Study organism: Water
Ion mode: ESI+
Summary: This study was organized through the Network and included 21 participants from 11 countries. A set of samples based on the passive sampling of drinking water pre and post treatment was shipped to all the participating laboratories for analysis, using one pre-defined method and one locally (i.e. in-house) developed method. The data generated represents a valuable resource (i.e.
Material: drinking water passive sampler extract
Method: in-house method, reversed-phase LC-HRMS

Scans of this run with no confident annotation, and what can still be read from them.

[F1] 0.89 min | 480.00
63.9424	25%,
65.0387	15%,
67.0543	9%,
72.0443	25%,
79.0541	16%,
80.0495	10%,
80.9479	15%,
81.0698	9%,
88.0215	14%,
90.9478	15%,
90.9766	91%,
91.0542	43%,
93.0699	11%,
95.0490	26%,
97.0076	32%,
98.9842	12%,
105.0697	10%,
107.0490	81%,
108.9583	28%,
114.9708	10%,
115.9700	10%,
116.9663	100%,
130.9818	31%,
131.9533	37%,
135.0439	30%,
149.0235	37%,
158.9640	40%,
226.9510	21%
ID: Likely inorganic or metal-containing ion. This scan alone may not settle the call. Confidence 0.78.

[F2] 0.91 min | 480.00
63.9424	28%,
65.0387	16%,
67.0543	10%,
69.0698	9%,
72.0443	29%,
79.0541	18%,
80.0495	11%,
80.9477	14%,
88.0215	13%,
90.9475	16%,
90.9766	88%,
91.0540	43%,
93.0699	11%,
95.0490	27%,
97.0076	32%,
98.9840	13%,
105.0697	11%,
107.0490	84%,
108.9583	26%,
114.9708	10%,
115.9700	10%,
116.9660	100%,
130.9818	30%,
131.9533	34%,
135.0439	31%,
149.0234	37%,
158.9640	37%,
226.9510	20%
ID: Likely inorganic or metal-containing ion. This scan alone may not settle the call. Confidence 0.78.

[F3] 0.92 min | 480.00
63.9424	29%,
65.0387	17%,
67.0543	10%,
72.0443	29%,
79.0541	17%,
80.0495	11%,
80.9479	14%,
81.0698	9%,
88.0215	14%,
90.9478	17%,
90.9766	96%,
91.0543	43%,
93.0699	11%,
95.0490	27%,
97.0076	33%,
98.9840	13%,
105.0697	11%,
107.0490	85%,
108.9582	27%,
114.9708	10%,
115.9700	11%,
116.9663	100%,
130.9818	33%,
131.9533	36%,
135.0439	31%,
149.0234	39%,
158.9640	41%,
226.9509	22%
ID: Likely inorganic or metal-containing ion. This scan alone may not settle the call. Confidence 0.78.

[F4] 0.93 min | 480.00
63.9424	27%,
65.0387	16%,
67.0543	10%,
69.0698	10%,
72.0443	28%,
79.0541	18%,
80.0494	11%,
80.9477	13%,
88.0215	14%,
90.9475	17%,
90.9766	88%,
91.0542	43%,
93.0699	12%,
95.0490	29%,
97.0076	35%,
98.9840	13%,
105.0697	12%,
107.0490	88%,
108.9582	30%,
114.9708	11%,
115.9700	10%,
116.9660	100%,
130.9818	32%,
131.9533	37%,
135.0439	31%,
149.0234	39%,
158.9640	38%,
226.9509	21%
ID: Likely inorganic or metal-containing ion. This scan alone may not settle the call. Confidence 0.78.

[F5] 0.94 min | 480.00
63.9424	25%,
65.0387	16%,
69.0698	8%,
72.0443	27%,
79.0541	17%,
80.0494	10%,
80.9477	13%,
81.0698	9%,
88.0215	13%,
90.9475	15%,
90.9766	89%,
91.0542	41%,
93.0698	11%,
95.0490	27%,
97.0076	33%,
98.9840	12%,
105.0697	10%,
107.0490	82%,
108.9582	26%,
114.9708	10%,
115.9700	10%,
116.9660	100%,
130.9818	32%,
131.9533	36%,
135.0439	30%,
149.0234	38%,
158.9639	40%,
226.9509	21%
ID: Likely inorganic or metal-containing ion. This scan alone may not settle the call. Confidence 0.78.

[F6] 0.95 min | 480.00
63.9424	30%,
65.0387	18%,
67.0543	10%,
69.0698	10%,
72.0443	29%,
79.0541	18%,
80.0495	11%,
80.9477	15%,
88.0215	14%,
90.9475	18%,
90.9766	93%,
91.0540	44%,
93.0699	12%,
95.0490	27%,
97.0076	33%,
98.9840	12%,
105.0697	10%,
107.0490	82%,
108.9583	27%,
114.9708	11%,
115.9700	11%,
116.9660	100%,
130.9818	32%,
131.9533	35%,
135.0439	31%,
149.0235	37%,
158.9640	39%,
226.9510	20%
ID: Likely inorganic or metal-containing ion. This scan alone may not settle the call. Confidence 0.78.

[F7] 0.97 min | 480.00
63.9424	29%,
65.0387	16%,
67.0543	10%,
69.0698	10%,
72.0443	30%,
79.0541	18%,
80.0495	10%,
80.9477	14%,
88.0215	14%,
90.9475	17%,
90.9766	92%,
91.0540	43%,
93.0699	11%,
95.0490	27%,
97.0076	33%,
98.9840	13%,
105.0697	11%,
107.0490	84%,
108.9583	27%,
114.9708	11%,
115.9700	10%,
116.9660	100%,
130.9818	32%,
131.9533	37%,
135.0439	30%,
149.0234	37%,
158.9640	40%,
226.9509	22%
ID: Likely inorganic or metal-containing ion. This scan alone may not settle the call. Confidence 0.78.

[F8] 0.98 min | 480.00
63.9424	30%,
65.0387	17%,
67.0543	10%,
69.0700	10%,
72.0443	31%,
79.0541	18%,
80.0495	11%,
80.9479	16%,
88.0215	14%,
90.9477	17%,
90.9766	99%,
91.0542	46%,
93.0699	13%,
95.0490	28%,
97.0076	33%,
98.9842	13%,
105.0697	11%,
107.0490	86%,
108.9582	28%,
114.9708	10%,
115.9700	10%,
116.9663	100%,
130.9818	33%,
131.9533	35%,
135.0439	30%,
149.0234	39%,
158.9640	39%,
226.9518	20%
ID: Likely inorganic or metal-containing ion. This scan alone may not settle the call. Confidence 0.78.

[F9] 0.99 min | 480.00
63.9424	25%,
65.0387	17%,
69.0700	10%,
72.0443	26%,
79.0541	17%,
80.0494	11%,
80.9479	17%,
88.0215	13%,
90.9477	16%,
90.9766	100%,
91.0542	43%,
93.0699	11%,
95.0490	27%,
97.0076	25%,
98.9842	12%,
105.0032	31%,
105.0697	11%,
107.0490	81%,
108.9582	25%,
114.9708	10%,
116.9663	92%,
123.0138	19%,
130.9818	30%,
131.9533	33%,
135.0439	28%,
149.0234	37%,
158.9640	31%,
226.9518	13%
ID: Likely inorganic or metal-containing ion. This scan alone may not settle the call. Confidence 0.78.

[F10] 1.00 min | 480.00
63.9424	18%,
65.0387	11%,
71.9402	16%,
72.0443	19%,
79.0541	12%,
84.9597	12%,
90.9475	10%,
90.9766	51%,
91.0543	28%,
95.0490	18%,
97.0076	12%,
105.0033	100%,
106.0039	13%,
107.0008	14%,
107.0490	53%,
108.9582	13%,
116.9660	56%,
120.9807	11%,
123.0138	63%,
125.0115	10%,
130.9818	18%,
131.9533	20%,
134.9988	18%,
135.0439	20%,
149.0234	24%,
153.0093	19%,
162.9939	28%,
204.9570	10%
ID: Likely inorganic or metal-containing ion. This scan alone may not settle the call. Confidence 0.78.

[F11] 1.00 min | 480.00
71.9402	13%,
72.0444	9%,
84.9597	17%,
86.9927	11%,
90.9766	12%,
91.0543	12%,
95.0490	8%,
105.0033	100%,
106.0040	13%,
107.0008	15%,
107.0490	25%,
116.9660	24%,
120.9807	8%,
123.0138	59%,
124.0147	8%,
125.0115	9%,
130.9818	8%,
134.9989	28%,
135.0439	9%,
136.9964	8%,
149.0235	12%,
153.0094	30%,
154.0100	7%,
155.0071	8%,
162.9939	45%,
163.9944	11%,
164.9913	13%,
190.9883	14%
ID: Likely inorganic or metal-containing ion. This scan alone may not settle the call. Confidence 0.78.

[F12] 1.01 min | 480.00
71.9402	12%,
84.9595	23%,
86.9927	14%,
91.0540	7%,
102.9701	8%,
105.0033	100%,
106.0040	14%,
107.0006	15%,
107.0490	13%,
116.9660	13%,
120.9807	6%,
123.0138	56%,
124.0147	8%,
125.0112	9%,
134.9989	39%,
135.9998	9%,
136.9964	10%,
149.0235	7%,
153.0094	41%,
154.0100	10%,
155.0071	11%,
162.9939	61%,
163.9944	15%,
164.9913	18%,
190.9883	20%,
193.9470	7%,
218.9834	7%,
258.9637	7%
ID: Likely inorganic or metal-containing ion. This scan alone may not settle the call. Confidence 0.78.

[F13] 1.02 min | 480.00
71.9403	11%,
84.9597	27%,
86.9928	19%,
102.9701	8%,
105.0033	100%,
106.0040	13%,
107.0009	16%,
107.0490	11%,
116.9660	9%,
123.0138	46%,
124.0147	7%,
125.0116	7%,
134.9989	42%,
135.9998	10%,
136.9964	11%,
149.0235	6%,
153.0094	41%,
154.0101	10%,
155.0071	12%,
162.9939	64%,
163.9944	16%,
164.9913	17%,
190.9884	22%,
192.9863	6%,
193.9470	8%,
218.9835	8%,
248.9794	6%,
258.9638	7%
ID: Likely inorganic or metal-containing ion. This scan alone may not settle the call. Confidence 0.78.

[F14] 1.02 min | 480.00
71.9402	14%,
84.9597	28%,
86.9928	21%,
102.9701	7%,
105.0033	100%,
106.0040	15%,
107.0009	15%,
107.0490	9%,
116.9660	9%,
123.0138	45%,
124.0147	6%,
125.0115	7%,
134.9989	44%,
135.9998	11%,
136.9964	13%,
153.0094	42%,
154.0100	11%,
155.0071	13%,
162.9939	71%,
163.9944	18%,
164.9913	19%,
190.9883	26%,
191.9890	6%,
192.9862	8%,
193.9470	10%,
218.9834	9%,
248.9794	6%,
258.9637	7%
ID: Likely inorganic or metal-containing ion. This scan alone may not settle the call. Confidence 0.78.

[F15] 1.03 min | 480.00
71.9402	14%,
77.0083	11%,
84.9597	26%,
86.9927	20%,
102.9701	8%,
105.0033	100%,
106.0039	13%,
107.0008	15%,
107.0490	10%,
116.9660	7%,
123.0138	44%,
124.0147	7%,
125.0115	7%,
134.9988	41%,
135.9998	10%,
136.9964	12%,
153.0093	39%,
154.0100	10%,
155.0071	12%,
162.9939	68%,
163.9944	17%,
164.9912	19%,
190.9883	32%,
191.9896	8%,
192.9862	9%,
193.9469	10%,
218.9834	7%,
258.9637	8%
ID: Likely inorganic or metal-containing ion. This scan alone may not settle the call. Confidence 0.78.

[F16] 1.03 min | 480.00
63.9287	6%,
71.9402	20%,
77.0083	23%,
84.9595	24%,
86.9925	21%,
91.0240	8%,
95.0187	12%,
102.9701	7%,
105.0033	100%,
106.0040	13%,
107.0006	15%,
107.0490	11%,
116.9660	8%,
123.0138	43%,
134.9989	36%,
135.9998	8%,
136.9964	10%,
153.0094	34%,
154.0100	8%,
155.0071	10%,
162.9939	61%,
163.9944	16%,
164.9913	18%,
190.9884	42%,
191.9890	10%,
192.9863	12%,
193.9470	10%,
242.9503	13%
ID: Likely inorganic or metal-containing ion. This scan alone may not settle the call. Confidence 0.78.

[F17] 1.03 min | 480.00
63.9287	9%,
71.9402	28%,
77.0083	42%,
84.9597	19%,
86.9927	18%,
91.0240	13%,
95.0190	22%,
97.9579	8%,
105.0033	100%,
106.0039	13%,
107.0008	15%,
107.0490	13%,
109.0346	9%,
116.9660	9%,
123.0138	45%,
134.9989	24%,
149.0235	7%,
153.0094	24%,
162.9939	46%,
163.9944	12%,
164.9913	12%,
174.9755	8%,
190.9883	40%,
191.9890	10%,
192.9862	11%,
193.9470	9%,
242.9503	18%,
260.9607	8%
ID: Likely inorganic or metal-containing ion. This scan alone may not settle the call. Confidence 0.78.

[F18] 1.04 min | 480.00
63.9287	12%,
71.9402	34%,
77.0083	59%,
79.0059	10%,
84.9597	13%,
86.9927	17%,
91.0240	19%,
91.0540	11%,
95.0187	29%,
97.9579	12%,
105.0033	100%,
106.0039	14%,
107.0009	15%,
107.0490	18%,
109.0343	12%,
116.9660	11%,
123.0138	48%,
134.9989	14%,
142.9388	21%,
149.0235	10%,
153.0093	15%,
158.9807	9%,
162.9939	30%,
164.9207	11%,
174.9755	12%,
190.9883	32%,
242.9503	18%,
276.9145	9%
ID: Likely inorganic or metal-containing ion. This scan alone may not settle the call. Confidence 0.78.

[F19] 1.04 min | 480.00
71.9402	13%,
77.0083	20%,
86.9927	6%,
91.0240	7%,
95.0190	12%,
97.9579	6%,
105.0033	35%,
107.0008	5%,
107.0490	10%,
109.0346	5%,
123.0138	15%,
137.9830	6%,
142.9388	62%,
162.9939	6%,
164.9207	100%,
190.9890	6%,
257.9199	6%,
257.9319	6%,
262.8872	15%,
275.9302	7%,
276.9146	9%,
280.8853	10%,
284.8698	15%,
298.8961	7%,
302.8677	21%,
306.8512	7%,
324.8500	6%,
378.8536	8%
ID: Likely inorganic or metal-containing ion. This scan alone may not settle the call. Confidence 0.78.
